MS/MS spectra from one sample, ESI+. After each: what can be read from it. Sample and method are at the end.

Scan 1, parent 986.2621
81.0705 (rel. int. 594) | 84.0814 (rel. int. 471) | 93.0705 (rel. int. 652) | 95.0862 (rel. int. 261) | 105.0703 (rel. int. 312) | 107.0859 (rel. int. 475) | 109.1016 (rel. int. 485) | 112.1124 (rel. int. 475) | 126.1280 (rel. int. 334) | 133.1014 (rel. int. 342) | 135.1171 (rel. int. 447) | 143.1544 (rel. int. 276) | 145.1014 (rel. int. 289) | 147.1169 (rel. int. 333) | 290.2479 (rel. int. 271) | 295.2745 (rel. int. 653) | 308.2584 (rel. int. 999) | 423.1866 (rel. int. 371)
Small ions: 147.1169 C11H15+, 145.1014 C11H13+, 143.1544 C8H19N2+, 135.1171 C10H15+, 126.1280 C8H16N+, 112.1124 C7H14N+, 109.1016 C8H13+, 107.0859 C8H11+, 105.0703 C8H9+, 95.0862 C7H11+, 93.0705 C7H9+, 84.0814 C5H10N+, 81.0705 C6H9+. Commonly read as 84.0814 (lysine or pipecolate immonium), though other structures fit. tR 396 s.

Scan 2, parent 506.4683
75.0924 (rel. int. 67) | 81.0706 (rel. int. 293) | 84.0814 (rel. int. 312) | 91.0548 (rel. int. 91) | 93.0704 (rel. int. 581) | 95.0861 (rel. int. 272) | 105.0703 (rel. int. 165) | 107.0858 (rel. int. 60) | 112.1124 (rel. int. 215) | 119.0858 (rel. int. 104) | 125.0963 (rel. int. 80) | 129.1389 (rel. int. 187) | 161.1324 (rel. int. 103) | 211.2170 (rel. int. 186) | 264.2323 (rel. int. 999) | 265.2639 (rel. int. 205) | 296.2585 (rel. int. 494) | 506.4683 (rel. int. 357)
Small ions: 129.1389 C7H17N2+, 125.0963 C8H13O+, 119.0858 C9H11+, 112.1124 C7H14N+, 107.0858 C8H11+, 105.0703 C8H9+, 95.0861 C7H11+, 93.0704 C7H9+, 91.0548 C7H7+, 84.0814 C5H10N+, 81.0706 C6H9+, 75.0924 C3H11N2+. Commonly read as 84.0814 (lysine or pipecolate immonium), though other structures fit. Formula candidates: C31H60N3O2+ (96% of fragment height). tR 372 s.

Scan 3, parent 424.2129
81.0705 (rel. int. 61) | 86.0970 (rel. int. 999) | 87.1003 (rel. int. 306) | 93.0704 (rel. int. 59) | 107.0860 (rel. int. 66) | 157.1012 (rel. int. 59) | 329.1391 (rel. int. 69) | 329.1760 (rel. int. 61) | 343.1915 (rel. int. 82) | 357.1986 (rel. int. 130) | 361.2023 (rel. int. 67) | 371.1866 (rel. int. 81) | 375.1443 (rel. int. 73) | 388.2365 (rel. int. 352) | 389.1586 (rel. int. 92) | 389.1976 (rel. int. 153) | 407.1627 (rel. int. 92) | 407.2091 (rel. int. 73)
Neutral losses: HCl to 388.2365. Small ions: 157.1012 C12H13+, 107.0860 C8H11+, 93.0704 C7H9+, 86.0970 C5H12N+, 81.0705 C6H9+. Commonly read as 86.0970 (leucine or isoleucine immonium), though other structures fit. tR 457 s.

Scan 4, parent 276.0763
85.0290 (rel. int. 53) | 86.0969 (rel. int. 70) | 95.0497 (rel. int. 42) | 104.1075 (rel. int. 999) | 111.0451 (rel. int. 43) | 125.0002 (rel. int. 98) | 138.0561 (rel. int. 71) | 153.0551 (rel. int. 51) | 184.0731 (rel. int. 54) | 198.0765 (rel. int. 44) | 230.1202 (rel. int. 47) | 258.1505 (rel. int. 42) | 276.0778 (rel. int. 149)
Small ions: 153.0551 C8H9O3+, 104.1075 C5H14NO+, 86.0969 C5H12N+, 85.0290 C4H5O2+. Commonly read as 104.1075 (choline), though other structures fit. Formula candidates: C7H20NO6P2+ (63% of fragment height). tR 48 s.

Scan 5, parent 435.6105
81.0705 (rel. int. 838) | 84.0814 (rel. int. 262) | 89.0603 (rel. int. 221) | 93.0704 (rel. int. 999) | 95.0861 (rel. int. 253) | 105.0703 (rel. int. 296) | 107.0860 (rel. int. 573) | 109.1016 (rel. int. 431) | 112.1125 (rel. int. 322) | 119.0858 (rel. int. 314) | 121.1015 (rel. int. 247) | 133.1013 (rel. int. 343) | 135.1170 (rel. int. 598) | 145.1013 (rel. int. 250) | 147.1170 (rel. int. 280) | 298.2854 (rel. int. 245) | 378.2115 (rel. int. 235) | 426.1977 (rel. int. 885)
Small ions: 147.1170 C11H15+, 145.1013 C11H13+, 135.1170 C10H15+, 121.1015 C9H13+, 119.0858 C9H11+, 112.1125 C7H14N+, 109.1016 C8H13+, 107.0860 C8H11+, 105.0703 C8H9+, 95.0861 C7H11+, 93.0704 C7H9+, 89.0603 C4H9O2+, 84.0814 C5H10N+, 81.0705 C6H9+. Commonly read as 89.0603 (polyethylene glycol unit), 84.0814 (lysine or pipecolate immonium), though other structures fit. tR 359 s.

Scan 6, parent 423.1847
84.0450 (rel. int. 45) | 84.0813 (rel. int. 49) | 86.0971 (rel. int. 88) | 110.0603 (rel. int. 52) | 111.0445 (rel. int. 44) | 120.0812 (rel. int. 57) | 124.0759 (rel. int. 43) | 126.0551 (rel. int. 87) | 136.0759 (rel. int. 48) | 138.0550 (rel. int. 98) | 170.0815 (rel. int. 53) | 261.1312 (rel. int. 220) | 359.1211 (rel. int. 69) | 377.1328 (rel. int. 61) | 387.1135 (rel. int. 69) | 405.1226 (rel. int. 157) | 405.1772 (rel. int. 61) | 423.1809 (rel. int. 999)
Small ions: 170.0815 C8H12NO3+, 138.0550 C7H8NO2+, 136.0759 C8H10NO+, 126.0551 C6H8NO2+, 124.0759 C7H10NO+, 120.0812 C8H10N+, 111.0445 C6H7O2+, 110.0603 C6H8NO+, 86.0971 C5H12N+, 84.0813 C5H10N+, 84.0450 C4H6NO+. Commonly read as 136.0759 (tyrosine immonium), 120.0812 (phenylalanine immonium), 86.0971 (leucine or isoleucine immonium), though other structures fit. tR 39 s.

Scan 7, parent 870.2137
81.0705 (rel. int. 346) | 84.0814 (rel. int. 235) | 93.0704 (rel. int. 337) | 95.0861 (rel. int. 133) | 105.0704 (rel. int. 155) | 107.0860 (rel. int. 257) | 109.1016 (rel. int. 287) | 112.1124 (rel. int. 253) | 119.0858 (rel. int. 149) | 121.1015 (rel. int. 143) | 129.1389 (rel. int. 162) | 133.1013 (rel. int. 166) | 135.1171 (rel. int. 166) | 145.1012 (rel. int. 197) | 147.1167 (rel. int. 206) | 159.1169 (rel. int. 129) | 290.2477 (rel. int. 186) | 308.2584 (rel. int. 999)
Small ions: 159.1169 C12H15+, 145.1012 C11H13+, 135.1171 C10H15+, 129.1389 C7H17N2+, 121.1015 C9H13+, 119.0858 C9H11+, 112.1124 C7H14N+, 109.1016 C8H13+, 107.0860 C8H11+, 105.0704 C8H9+, 95.0861 C7H11+, 93.0704 C7H9+, 84.0814 C5H10N+, 81.0705 C6H9+. Commonly read as 84.0814 (lysine or pipecolate immonium), though other structures fit. tR 360 s.

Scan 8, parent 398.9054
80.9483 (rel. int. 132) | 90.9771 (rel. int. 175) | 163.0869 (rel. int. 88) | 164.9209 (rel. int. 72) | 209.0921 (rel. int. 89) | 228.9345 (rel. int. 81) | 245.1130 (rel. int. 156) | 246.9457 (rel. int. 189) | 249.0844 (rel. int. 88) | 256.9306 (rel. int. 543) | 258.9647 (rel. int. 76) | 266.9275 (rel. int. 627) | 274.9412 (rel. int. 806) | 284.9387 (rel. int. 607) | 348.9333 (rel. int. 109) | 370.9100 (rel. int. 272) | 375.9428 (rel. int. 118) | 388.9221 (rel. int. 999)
Likely inorganic or metal-containing ion. Confidence 0.80. tR 34 s.

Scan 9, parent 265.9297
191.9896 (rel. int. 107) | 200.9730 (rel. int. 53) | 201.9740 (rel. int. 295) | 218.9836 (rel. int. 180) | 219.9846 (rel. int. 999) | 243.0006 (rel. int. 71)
Likely inorganic or metal-containing ion. Confidence 0.80. tR 33 s.

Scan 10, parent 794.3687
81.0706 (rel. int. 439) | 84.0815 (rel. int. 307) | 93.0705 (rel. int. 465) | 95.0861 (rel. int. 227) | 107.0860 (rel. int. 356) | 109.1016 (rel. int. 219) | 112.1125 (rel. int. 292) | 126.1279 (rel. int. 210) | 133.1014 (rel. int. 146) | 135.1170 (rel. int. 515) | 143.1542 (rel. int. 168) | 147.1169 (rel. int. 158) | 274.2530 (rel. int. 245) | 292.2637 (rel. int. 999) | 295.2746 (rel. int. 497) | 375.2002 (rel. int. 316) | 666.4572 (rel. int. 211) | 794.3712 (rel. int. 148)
Small ions: 147.1169 C11H15+, 135.1170 C10H15+, 126.1279 C8H16N+, 112.1125 C7H14N+, 109.1016 C8H13+, 107.0860 C8H11+, 95.0861 C7H11+, 93.0705 C7H9+, 84.0815 C5H10N+, 81.0706 C6H9+. Commonly read as 84.0815 (lysine or pipecolate immonium), though other structures fit. tR 412 s.

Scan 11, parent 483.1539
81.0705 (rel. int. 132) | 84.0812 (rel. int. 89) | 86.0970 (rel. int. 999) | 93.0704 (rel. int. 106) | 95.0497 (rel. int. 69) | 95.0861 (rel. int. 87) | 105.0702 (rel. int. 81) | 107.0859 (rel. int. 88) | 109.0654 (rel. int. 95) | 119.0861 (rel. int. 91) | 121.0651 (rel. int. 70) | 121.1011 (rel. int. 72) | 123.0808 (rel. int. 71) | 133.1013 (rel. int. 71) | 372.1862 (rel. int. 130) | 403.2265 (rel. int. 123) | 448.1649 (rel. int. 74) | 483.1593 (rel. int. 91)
Small ions: 123.0808 C8H11O+, 121.1011 C9H13+, 121.0651 C8H9O+, 119.0861 C9H11+, 109.0654 C7H9O+, 107.0859 C8H11+, 105.0702 C8H9+, 95.0861 C7H11+, 95.0497 C6H7O+, 93.0704 C7H9+, 86.0970 C5H12N+, 84.0812 C5H10N+, 81.0705 C6H9+. Commonly read as 86.0970 (leucine or isoleucine immonium), though other structures fit. tR 388 s.

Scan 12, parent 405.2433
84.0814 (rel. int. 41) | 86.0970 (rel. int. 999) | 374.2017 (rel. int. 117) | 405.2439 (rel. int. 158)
Neutral losses: CH5N to 374.2017. Small ions: 86.0970 C5H12N+. Commonly read as 86.0970 (leucine or isoleucine immonium), though other structures fit. tR 360 s.

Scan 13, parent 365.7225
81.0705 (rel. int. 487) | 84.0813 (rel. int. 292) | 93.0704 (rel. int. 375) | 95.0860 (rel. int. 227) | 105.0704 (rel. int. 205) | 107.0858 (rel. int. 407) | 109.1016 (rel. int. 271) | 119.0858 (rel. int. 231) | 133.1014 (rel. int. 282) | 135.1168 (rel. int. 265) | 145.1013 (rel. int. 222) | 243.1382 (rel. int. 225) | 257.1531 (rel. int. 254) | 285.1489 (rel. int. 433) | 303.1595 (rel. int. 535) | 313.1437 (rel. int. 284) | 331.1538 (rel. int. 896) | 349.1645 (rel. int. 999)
Small ions: 145.1013 C11H13+, 135.1168 C10H15+, 119.0858 C9H11+, 109.1016 C8H13+, 107.0858 C8H11+, 105.0704 C8H9+, 95.0860 C7H11+, 93.0704 C7H9+, 84.0813 C5H10N+, 81.0705 C6H9+. Commonly read as 84.0813 (lysine or pipecolate immonium), though other structures fit. tR 395 s.

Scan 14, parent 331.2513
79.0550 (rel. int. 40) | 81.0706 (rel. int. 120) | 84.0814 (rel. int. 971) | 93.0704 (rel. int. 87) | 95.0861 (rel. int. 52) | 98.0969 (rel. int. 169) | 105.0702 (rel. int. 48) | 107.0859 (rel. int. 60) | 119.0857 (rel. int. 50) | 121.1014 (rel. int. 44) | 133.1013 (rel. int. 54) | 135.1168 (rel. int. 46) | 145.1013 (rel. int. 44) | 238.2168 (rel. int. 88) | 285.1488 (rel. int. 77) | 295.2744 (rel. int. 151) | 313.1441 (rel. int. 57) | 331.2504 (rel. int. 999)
Neutral losses: HCl to 295.2744. Small ions: 119.0857 C9H11+, 107.0859 C8H11+, 98.0969 C6H12N+, 95.0861 C7H11+, 93.0704 C7H9+, 84.0814 C5H10N+, 81.0706 C6H9+. Commonly read as 84.0814 (lysine or pipecolate immonium), though other structures fit. tR 355 s.

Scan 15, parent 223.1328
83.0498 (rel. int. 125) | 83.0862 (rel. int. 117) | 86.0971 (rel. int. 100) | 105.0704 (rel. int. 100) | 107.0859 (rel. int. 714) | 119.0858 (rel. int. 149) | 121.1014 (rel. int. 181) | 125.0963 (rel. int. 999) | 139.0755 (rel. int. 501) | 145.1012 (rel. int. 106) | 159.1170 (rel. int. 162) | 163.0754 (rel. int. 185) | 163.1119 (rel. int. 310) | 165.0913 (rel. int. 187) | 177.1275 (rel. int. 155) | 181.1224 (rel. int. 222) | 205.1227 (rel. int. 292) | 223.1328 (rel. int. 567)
Neutral losses: H2O to 205.1227, C2H2O to 181.1224, C2H4O2 to 163.1119, CH2O2 + H2O to 159.1170. Small ions: 163.1119 C11H15O+, 159.1170 C12H15+, 145.1012 C11H13+, 125.0963 C8H13O+, 121.1014 C9H13+, 119.0858 C9H11+, 107.0859 C8H11+, 105.0704 C8H9+, 86.0971 C5H12N+, 83.0862 C6H11+, 83.0498 C5H7O+. tR 397 s.

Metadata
Source given for the study: environmental samples
Mass spectrometer: Q Exactive
Preparation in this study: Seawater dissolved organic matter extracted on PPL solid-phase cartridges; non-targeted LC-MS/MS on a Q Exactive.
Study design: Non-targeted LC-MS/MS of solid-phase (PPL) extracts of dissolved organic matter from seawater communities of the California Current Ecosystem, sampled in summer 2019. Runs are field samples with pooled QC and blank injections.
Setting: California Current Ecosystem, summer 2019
Extract: PPL solid-phase extraction
Material: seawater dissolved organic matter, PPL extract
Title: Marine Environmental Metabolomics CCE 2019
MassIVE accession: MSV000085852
